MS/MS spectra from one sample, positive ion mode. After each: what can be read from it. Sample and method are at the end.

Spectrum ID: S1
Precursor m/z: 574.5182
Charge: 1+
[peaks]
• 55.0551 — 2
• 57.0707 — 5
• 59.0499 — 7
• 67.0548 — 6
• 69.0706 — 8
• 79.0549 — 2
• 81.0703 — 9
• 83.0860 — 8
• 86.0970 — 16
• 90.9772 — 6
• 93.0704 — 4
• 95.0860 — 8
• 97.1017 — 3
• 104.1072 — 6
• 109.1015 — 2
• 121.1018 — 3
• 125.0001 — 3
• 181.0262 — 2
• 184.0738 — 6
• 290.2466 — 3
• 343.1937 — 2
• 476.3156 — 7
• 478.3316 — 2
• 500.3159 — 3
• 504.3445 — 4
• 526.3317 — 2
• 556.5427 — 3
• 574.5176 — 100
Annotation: Tentative formulas, best first: C37H68NO3+ (55% of fragment height). If right, neutral C37H67NO3, [M+H]+. If C37H68NO3+: assigned ions: 121.1018 C9H13+, 109.1015 C8H13+, 104.1072 C5H14NO+, 97.1017 C7H13+, 95.0860 C7H11+, 93.0704 C7H9+, 86.0970 C5H12N+, 83.0860 C6H11+, 81.0703 C6H9+, 79.0549 C6H7+, 69.0706 C5H9+, 67.0548 C5H7+, 59.0499 C3H7O+, 57.0707 C4H9+, 55.0551 C4H7+. RT = 65.3 min

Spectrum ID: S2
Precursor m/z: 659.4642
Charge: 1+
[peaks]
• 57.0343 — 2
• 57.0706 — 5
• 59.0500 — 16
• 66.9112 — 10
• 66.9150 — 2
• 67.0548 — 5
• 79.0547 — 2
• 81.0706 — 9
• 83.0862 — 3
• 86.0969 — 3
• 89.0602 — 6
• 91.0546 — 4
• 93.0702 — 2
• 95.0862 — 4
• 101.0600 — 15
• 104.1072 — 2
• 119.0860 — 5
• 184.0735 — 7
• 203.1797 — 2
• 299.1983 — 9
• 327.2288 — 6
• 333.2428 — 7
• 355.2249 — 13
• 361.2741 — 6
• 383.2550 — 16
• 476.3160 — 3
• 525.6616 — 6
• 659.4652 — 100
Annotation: Low-mass fragments fit 119.0860 C9H11+, 104.1072 C5H14NO+, 101.0600 C5H9O2+, 95.0862 C7H11+, 93.0702 C7H9+, 91.0546 C7H7+, 89.0602 C4H9O2+, 86.0969 C5H12N+, 83.0862 C6H11+, 81.0706 C6H9+, 79.0547 C6H7+, 67.0548 C5H7+, 57.0706 C4H9+. RT = 64.5 min

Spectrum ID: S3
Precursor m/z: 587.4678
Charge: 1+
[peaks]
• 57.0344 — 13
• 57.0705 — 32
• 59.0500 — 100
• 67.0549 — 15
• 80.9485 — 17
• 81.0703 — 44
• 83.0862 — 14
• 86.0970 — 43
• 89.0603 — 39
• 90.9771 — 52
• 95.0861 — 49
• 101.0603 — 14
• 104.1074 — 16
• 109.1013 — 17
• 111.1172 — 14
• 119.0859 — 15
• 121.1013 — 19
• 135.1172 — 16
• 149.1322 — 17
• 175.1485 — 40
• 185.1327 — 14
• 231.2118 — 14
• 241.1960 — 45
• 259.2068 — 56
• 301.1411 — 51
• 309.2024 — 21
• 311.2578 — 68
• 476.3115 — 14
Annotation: Low-mass fragments fit 135.1172 C10H15+, 121.1013 C9H13+, 119.0859 C9H11+, 111.1172 C8H15+, 109.1013 C8H13+, 104.1074 C5H14NO+, 101.0603 C5H9O2+, 95.0861 C7H11+, 89.0603 C4H9O2+, 86.0970 C5H12N+, 83.0862 C6H11+, 81.0703 C6H9+, 67.0549 C5H7+, 57.0705 C4H9+. RT = 62.1 min

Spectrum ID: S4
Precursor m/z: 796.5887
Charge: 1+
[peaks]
• 86.0970 — 14 = C5H12N+
• 184.0735 — 100 = C5H15NO4P+
• 185.0769 — 12
• 471.1488 — 4
• 476.3131 — 5
Annotation: Best ion formula, uncertain: C45H83NO8P+. RT = 65.0 min

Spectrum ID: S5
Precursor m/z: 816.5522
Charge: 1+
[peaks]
• 69.0706 — 8 = C5H9+
• 71.0734 — 4
• 81.0704 — 8 = C6H9+
• 83.0860 — 4 = C6H11+
• 86.0970 — 55 = C5H12N+
• 90.9771 — 9
• 104.1076 — 13 = C5H14NO+
• 146.9818 — 100 = C2H5NaO4P+
• 184.0731 — 10
• 301.9721 — 4
• 462.3334 — 19 = C22H50NNaO5P+
• 611.5020 — 14
• 633.4846 — 51 = C33H71NaO7P+ (loss of C12H9NO)
• 634.4836 — 14
Annotation: Ion C45H80NNaO8P+, likely [M+Na]+ of C45H80NO8P; structure open. Likely class: Glycerophospholipids. Estimated probability 0.86. RT = 63.6 min

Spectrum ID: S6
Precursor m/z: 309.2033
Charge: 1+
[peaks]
• 57.0342 — 4 = C3H5O+
• 59.0500 — 54 = C3H7O+
• 66.9896 — 4
• 111.0420 — 5 = C4H8NaO2+ (loss of C12H22O2)
• 111.1170 — 3 = C8H15+ (loss of C8H15NaO4)
• 117.0913 — 8 = C6H13O2+ (loss of C10H17NaO2)
• 221.1509 — 5
• 294.8361 — 3
• 307.1352 — 4
• 309.2035 — 100 = precursor
Annotation: [M+Na]+ of C16H30O4; a weak lead is 2,2,4-Trimethyl-1,3-pentadienol diisobutyrate, CC(C)C(=O)OCC(C)(C)C(OC(=O)C(C)C)C(C)C or something close to it. Estimated probability 0.60. RT = 64.3 min.
Possible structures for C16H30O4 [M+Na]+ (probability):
2,2,4-Trimethyl-1,3-pentadienol diisobutyrate, CC(C)C(=O)OCC(C)(C)C(OC(=O)C(C)C)C(C)C (0.30)
none of these (0.70)

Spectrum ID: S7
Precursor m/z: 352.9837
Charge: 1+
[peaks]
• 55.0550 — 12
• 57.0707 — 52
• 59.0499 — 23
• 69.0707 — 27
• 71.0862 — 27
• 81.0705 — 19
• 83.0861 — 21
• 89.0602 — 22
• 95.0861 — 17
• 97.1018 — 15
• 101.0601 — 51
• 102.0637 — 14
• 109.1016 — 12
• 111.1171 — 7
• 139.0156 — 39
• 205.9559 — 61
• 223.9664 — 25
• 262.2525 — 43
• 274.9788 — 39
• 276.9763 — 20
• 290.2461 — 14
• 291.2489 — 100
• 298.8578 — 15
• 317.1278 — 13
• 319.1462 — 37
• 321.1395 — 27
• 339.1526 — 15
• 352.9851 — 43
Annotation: Low-mass fragments fit 111.1171 C8H15+, 109.1016 C8H13+, 101.0601 C5H9O2+, 97.1018 C7H13+, 95.0861 C7H11+, 89.0602 C4H9O2+, 83.0861 C6H11+, 81.0705 C6H9+, 71.0862 C5H11+. RT = 64.3 min

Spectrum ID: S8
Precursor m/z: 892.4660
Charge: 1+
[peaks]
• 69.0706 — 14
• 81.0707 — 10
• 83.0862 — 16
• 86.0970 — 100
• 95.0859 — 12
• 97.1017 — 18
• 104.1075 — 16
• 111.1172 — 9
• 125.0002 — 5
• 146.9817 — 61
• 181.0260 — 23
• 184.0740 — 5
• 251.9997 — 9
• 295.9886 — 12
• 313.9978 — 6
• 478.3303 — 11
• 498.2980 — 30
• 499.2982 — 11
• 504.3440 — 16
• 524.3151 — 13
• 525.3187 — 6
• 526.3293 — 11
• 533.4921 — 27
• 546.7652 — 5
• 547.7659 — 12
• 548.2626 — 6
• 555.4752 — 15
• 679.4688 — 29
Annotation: Low-mass fragments fit 111.1172 C8H15+, 104.1075 C5H14NO+, 97.1017 C7H13+, 95.0859 C7H11+, 86.0970 C5H12N+, 83.0862 C6H11+, 69.0706 C5H9+. RT = 62.8 min

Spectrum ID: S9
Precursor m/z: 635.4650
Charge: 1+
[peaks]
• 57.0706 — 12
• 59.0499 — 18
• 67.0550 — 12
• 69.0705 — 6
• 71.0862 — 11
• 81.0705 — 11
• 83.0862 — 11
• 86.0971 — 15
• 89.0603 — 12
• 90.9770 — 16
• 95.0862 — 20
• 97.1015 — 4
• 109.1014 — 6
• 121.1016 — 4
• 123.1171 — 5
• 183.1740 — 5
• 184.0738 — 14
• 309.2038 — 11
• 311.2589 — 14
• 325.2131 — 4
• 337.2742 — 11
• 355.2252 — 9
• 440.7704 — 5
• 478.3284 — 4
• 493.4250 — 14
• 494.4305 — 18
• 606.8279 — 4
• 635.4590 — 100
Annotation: Low-mass fragments fit 123.1171 C9H15+, 121.1016 C9H13+, 109.1014 C8H13+, 97.1015 C7H13+, 95.0862 C7H11+, 89.0603 C4H9O2+, 86.0971 C5H12N+, 83.0862 C6H11+, 81.0705 C6H9+, 71.0862 C5H11+, 69.0705 C5H9+, 67.0550 C5H7+, 59.0499 C3H7O+, 57.0706 C4H9+. RT = 65.2 min

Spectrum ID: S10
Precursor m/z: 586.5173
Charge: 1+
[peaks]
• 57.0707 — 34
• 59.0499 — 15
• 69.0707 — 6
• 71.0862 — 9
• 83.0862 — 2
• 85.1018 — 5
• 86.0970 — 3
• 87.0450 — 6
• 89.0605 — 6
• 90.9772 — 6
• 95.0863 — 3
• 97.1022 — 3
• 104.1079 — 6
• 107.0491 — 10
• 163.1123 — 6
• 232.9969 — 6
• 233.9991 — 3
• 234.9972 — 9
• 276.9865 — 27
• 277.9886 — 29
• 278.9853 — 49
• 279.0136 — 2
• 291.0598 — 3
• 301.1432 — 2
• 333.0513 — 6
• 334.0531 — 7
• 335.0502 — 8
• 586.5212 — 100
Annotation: Low-mass fragments fit 163.1123 C11H15O+, 107.0491 C7H7O+, 95.0863 C7H11+, 89.0605 C4H9O2+, 86.0970 C5H12N+, 85.1018 C6H13+, 71.0862 C5H11+, 59.0499 C3H7O+. RT = 63.1 min

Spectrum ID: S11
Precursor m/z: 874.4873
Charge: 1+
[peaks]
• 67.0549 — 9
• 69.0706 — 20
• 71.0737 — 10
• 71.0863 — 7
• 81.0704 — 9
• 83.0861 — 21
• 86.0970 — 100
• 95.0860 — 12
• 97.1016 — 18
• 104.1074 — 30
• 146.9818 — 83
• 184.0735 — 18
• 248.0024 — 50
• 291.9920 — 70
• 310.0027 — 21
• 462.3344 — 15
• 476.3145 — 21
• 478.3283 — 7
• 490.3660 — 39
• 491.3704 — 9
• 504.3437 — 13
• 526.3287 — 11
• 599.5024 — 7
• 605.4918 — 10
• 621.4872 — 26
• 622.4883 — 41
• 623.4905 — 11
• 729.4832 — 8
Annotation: Low-mass fragments fit 104.1074 C5H14NO+, 97.1016 C7H13+, 95.0860 C7H11+, 86.0970 C5H12N+, 83.0861 C6H11+, 81.0704 C6H9+, 71.0863 C5H11+, 69.0706 C5H9+, 67.0549 C5H7+. RT = 65.5 min

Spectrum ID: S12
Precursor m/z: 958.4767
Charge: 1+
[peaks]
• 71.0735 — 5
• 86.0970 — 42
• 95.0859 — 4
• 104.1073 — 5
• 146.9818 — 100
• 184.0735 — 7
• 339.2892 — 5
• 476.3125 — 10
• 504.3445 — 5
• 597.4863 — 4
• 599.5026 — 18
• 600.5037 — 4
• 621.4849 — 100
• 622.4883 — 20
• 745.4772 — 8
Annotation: Low-mass fragments fit 104.1073 C5H14NO+, 86.0970 C5H12N+. RT = 65.4 min

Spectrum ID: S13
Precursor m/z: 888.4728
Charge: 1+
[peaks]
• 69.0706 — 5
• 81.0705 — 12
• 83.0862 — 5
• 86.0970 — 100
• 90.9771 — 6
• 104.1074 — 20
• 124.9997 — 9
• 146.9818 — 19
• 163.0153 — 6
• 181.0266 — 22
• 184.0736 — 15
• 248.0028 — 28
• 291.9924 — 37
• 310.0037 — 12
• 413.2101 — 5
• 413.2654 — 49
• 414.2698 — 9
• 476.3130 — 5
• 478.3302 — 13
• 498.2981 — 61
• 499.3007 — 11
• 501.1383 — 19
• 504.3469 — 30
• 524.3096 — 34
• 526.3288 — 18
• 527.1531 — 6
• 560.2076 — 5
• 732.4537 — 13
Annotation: Low-mass fragments fit 104.1074 C5H14NO+, 86.0970 C5H12N+, 83.0862 C6H11+, 81.0705 C6H9+, 69.0706 C5H9+. RT = 62.9 min

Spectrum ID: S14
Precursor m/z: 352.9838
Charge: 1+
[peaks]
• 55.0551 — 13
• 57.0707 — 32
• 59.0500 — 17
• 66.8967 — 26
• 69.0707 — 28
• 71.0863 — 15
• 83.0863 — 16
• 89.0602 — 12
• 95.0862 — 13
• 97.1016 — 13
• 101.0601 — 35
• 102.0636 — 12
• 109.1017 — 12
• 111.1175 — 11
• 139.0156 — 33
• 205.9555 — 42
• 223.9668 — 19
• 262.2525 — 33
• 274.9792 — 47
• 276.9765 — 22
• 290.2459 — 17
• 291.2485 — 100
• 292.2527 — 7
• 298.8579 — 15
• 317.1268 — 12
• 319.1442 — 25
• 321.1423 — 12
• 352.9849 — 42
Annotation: Low-mass fragments fit 111.1175 C8H15+, 109.1017 C8H13+, 101.0601 C5H9O2+, 97.1016 C7H13+, 95.0862 C7H11+, 89.0602 C4H9O2+, 83.0863 C6H11+, 71.0863 C5H11+. RT = 64.9 min

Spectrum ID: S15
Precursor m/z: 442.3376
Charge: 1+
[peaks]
• 57.0343 — 9 = C3H5O+
• 57.0706 — 6 = C4H9+
• 59.0499 — 100 = C3H7O+
• 67.0548 — 4 = C5H7+
• 81.0705 — 7 = C6H9+
• 86.0970 — 13
• 90.9772 — 28
• 117.0913 — 32 = C6H13O2+
• 139.0157 — 5
• 175.1332 — 8 = C9H19O3+
• 184.0740 — 5
• 343.1993 — 10
Annotation: Likely PPG (7), CC(O)COC(C)COC(C)COC(C)COC(C)COC(C)COC(C)CO or a close isomer (C21H44O8, [M+NH4]+). Estimated probability 0.90. RT = 65.3 min.
Possible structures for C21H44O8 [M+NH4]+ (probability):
PPG (7), CC(O)COC(C)COC(C)COC(C)COC(C)COC(C)COC(C)CO (0.33)
CC(O)COCC(C)OCC(C)OCC(C)OCC(C)OCC(C)OCC(C)O (0.06)
none of these (0.61)

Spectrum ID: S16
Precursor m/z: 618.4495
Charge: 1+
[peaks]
• 57.0344 — 6 = C3H5O+
• 57.0707 — 18 = C4H9+
• 59.0499 — 30 = C3H7O+
• 69.0706 — 8 = C5H9+
• 71.0862 — 12 = C5H11+
• 81.0705 — 14 = C6H9+
• 83.0861 — 13 = C6H11+
• 85.1018 — 9 = C6H13+
• 86.0970 — 11 = C5H12N+
• 89.0602 — 9
• 90.9770 — 12
• 95.0861 — 22 = C7H11+
• 109.1016 — 13 = C8H13+
• 183.1743 — 5 = C12H23O+
• 184.0737 — 9 = C5H15NO4P+
• 257.2110 — 100 = C15H29O3+
• 264.2685 — 10 = C18H34N+
• 362.2451 — 13
• 476.3135 — 5 = C24H47NO6P+ (loss of C9H18O)
• 519.3134 — 8
Annotation: A weak lead: PE O-28:2, C33H64NO7P, [M+H]+. Estimated probability 0.66. RT = 64.6 min

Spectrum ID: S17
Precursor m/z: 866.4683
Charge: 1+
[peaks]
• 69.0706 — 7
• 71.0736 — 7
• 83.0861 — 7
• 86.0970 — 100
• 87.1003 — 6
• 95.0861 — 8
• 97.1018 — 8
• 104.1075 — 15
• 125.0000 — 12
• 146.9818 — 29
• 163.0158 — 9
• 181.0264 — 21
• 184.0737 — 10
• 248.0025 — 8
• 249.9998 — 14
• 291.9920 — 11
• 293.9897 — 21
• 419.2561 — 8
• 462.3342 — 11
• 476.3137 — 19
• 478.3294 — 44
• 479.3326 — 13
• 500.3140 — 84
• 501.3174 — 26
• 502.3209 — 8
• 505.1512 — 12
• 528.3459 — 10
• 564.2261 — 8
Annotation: Low-mass fragments fit 104.1075 C5H14NO+, 97.1018 C7H13+, 95.0861 C7H11+, 86.0970 C5H12N+, 83.0861 C6H11+, 69.0706 C5H9+. RT = 64.0 min

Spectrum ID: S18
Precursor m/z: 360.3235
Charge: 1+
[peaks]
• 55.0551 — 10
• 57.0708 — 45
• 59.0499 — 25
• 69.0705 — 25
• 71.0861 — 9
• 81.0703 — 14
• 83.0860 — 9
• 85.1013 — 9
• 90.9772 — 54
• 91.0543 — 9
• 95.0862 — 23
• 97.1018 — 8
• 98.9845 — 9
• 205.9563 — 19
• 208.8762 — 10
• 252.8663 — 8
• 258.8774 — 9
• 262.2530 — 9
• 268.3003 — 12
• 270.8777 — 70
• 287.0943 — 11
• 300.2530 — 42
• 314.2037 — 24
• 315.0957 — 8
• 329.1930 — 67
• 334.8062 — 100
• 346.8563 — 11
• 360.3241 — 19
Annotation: Ion formula C22H43NNaO+; adduct and structure open. This ion alone may not settle the call. RT = 62.4 min

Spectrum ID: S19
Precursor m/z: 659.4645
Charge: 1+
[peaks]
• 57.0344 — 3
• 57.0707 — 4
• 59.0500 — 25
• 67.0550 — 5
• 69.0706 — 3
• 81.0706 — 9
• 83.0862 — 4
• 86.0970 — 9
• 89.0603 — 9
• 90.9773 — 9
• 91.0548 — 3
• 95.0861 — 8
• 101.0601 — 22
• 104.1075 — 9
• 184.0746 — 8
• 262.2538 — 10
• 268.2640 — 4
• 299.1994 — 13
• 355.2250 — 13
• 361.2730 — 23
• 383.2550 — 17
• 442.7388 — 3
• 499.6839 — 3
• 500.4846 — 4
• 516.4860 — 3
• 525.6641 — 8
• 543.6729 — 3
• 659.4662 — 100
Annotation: Low-mass fragments fit 104.1075 C5H14NO+, 101.0601 C5H9O2+, 95.0861 C7H11+, 91.0548 C7H7+, 89.0603 C4H9O2+, 86.0970 C5H12N+, 83.0862 C6H11+, 81.0706 C6H9+, 69.0706 C5H9+. RT = 63.6 min

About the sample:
Species: Vulcanidas insolatus
Mass spectrometer: Q Exactive
Preparation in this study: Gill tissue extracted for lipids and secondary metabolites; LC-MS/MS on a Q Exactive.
Material: gill tissue
Title: Bathymodiolus comp
